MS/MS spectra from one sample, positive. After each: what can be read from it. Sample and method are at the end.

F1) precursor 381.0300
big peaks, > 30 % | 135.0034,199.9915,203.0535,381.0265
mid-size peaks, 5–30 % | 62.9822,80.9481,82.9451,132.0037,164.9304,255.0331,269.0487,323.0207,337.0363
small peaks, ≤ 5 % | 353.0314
Candidate ion formulas, none certain: C11H8F3N4O8+ 0.15. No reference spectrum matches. It comes off at 18 s.

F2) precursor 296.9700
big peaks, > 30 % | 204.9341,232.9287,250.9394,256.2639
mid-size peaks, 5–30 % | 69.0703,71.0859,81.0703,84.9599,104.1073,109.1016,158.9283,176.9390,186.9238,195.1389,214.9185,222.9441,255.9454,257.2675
Likely inorganic or metal-containing ion. It comes off at 245 s.

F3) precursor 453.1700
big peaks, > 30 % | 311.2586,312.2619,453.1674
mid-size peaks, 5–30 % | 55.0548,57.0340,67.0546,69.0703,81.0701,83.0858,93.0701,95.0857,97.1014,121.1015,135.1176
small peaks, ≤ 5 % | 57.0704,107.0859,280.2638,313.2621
Small ions: 135.1176 C10H15+, 121.1015 C9H13+, 97.1014 C7H13+, 95.0857 C7H11+, 93.0701 C7H9+, 83.0858 C6H11+, 81.0701 C6H9+, 69.0703 C5H9+, 67.0546 C5H7+, 57.0340 C3H5O+, 55.0548 C4H7+. Formula: undetermined. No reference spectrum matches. It comes off at 290 s.

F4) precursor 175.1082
big peaks, > 30 % | 102.0552 [C4H8NO2+ loss of C3H7NO],130.0504 [C5H8NO3+ loss of C2H7N]
mid-size peaks, 5–30 % | 56.0500 [C3H6N+],72.0811 [C4H10N+],86.0602 [C4H8NO+ loss of C3H7NO2],88.0217,106.9922,125.0030,128.9512,131.0537,135.9460,146.9618,147.1133 [C6H15N2O2+ loss of CO],151.9374,175.1082 [C7H15N2O3+ (precursor)]
small peaks, ≤ 5 % | 88.9686,125.9615,153.9561
Ion C7H15N2O3+, likely [M+H]+ of C7H14N2O3; structure open. A better scan would help confirm this. It comes off at 87 s.

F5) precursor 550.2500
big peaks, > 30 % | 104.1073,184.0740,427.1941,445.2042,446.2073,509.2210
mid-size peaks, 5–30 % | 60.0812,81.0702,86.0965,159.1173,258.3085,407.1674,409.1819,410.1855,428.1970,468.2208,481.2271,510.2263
Small ions: 159.1173 C12H15+, 104.1073 C5H14NO+, 86.0965 C5H12N+, 81.0702 C6H9+, 60.0812 C3H10N+. Formula: undetermined. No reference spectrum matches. It comes off at 241 s.

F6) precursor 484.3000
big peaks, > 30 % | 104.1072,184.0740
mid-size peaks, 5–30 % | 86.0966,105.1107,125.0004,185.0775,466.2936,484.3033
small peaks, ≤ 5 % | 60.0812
Small ions: 104.1072 C5H14NO+, 86.0966 C5H12N+. Formula: undetermined. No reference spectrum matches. It comes off at 215 s.

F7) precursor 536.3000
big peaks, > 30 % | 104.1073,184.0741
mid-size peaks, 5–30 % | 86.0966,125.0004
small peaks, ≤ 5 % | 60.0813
Small ions: 104.1073 C5H14NO+, 86.0966 C5H12N+. Candidate ion formulas, none certain: C25H47NO9P+ 0.50. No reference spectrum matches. It comes off at 306 s.

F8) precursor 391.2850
big peaks, > 30 % | 159.1171 [C12H15+],355.2638 [C24H35O2+ loss of 2 H2O],356.2672,373.2743 [C24H37O3+ loss of H2O]
mid-size peaks, 5–30 % | 81.0702 [C6H9+],95.0857 [C7H11+],105.0702 [C8H9+],107.0858 [C8H11+],133.1018 [C10H13+],135.1174 [C10H15+],145.1017 [C11H13+],147.1173 [C11H15+],161.1328 [C12H17+],173.1331 [C13H17+],199.1490 [C15H19+],213.1646 [C16H21+],337.2531 [C24H33O+ loss of 3 H2O],374.2774
[M+H-H2O]+ of C24H40O5; probably cholic acid, CC(CCC(=O)O)C1CCC2C3C(O)CC4CC(O)CCC4(C)C3CC(O)C12C or a near isomer. Class: Steroids and steroid derivatives. It comes off at 241 s.
Ranked candidates: 0.35 cholic acid, CC(CCC(=O)O)C1CCC2C3C(O)CC4CC(O)CCC4(C)C3CC(O)C12C as [M+H-H2O]+; 0.04 CC(CCC(=O)O)C1CCC2C3CCC4CC(O)CCC4(C)C34OC4CC12C as [M+H]+; 0.04 3beta-Hydroxy-11-oxo-5beta-cholan-24-oic Acid, CC(CCC(=O)O)C1CCC2C3CCC4CC(O)CCC4(C)C3C(=O)CC12C as [M+H]+; 0.04 CC(CCC(=O)O)C1CCC2C3C(O)CC4CC(O)CCC4(C)C3C(O)CC12C as [M+H-H2O]+; 0.04 3alpha,12alpha,15alpha-Trihydroxy-5beta-cholan-24-oic Acid, CC(CCC(=O)O)C1CC(O)C2C3CCC4CC(O)CCC4(C)C3CC(O)C12C as [M+H-H2O]+; 0.49 something else

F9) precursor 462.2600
big peaks, > 30 % | 104.1073 [C5H14NO+],403.1864 [C17H33NaO7P+ loss of C3H9N]
mid-size peaks, 5–30 % | 86.0966 [C5H12N+],105.1108,133.0654 [C9H9O+],146.9823 [C2H5NaO4P+],184.0742,257.2113 [C15H29O3+],404.1895,462.2605 [C20H42NNaO7P+ (precursor)]
Likely the lipid LPC 12:0 (C20H42NO7P, [M+Na]+). It comes off at 259 s.

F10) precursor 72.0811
big peaks, > 30 % | 55.0548 [C4H7+ loss of NH3],72.0811 [C4H10N+ (precursor)]
mid-size peaks, 5–30 % | 57.0578
small peaks, ≤ 5 % | 56.0500 [C3H6N+ loss of CH4],56.0581
Ion C4H10N+, likely [M+H]+ of C4H9N; structure open. It comes off at 123 s.

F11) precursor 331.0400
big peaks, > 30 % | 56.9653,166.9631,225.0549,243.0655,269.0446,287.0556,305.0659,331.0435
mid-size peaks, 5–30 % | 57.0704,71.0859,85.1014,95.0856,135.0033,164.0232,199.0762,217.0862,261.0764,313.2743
Probably not a sample metabolite as such: calcium adduct ion, CaC11H17NO6S+. It comes off at 46 s.

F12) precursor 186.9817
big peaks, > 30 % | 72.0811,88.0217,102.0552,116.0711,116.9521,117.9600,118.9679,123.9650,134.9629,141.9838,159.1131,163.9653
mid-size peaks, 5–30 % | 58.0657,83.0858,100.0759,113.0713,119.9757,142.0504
Formula: undetermined. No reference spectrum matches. It comes off at 318 s.

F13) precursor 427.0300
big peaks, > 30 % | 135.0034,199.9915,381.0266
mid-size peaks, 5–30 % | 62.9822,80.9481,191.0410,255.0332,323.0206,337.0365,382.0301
Losses from the precursor: CH2O2 to 381.0266. Candidate ion formulas, none certain: C12H15N2O13S+ 0.27. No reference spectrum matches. It comes off at 19 s.

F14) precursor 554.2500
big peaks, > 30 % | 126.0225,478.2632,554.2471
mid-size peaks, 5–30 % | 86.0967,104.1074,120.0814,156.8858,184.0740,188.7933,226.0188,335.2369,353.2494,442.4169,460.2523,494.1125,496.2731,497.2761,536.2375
Small ions: 120.0814 C8H10N+, 104.1074 C5H14NO+, 86.0967 C5H12N+. Candidate ion formulas, none certain: C30H37FN3O4S+ 0.09. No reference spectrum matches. It comes off at 199 s.

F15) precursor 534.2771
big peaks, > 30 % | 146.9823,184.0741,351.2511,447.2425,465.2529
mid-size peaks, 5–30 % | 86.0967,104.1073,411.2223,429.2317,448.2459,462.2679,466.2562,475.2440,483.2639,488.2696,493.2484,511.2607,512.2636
Small ions: 104.1073 C5H14NO+, 86.0967 C5H12N+. Formula: undetermined. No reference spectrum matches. It comes off at 240 s.

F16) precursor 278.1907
big peaks, > 30 % | 149.0238,278.1908 [C20H24N+ (precursor)]
mid-size peaks, 5–30 % | 57.0704 [C4H9+],67.0547 [C5H7+],84.0810 [C5H10N+],91.0544 [C7H7+],105.0702 [C8H9+],117.0703 [C9H9+],150.0272,155.0859 [C12H11+],191.0863 [C15H11+ loss of C5H13N],233.1328 [C18H17+ loss of C2H7N],234.1362
small peaks, ≤ 5 % | 205.1019 [C16H13+ loss of C4H11N],218.1092
Ion formula C20H24N+; adduct and structure open. Class: Dibenzocycloheptenes. It comes off at 320 s.

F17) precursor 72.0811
big peaks, > 30 % | 72.0812 [C4H10N+ (precursor)]
mid-size peaks, 5–30 % | 55.0548 [C4H7+ loss of NH3],56.0501 [C3H6N+ loss of CH4],57.0579
small peaks, ≤ 5 % | 55.0185,56.0582,70.0655
Ion C4H10N+, likely [M+H]+ of C4H9N; structure open. It comes off at 268 s.
Ranked candidates for C4H9N [M+H]+: 0.43 Pyrrolidine, C1CCNC1; 0.08 3-Buten-1-amine, C=CCCN; 0.03 cyclopropyl(methanidyl)azanium, [CH2-][NH2+]C1CC1; 0.46 something else

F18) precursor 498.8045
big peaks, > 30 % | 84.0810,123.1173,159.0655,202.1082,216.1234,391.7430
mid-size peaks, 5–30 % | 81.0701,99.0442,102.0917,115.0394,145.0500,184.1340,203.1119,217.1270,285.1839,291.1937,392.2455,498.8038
Small ions: 123.1173 C9H15+, 115.0394 C5H7O3+, 84.0810 C5H10N+, 81.0701 C6H9+. Formula: undetermined. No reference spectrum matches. It comes off at 156 s.

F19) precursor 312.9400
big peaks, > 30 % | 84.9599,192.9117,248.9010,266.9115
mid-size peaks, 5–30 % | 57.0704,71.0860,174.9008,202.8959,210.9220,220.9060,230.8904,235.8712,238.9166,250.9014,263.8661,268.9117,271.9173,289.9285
Likely inorganic or metal-containing ion. It comes off at 274 s.

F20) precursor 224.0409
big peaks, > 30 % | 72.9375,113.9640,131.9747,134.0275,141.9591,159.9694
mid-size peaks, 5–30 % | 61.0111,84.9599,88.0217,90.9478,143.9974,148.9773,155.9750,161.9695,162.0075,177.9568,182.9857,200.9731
Ion C7H14NO3S2+, likely [M+H]+ of C7H13NO3S2; structure open. Some main peaks are unassigned, so the spectrum may be mixed. It comes off at 106 s.

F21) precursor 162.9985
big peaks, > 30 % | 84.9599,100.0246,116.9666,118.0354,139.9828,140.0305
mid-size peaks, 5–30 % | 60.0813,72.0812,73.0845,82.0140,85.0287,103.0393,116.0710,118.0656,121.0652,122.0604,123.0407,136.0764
Formula: undetermined. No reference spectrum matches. It comes off at 174 s.

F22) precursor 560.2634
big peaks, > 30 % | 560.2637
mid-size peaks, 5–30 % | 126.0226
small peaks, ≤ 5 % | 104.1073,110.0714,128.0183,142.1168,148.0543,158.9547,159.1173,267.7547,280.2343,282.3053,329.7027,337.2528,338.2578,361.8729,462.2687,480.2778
Small ions: 159.1173 C12H15+, 110.0714 C5H8N3+, 104.1073 C5H14NO+. Formula: undetermined. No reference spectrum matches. It comes off at 193 s.

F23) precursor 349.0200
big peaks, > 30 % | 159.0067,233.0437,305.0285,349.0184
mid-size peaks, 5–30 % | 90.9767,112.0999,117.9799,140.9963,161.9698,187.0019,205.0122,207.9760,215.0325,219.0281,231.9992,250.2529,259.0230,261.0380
Formula: undetermined. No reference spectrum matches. It comes off at 272 s.

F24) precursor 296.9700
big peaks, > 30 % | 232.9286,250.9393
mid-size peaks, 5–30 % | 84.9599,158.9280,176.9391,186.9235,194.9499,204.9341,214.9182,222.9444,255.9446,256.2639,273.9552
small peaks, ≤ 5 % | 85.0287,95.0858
Likely inorganic or metal-containing ion. It comes off at 185 s.

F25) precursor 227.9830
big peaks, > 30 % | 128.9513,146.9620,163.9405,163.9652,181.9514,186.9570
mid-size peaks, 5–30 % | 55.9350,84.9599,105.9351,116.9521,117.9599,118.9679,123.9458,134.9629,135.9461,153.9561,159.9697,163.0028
Likely inorganic or metal-containing ion. It comes off at 7 s.

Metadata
Organism: Mus musculus
Mass spectrometer: Q Exactive
Preparation in this study: Blood plasma untargeted LC-MS/MS on a Q Exactive.
Time: 10 weeks
Material: blood plasma
Project: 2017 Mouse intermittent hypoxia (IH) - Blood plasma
Tags: intermittent hypoxia, Blood plasma
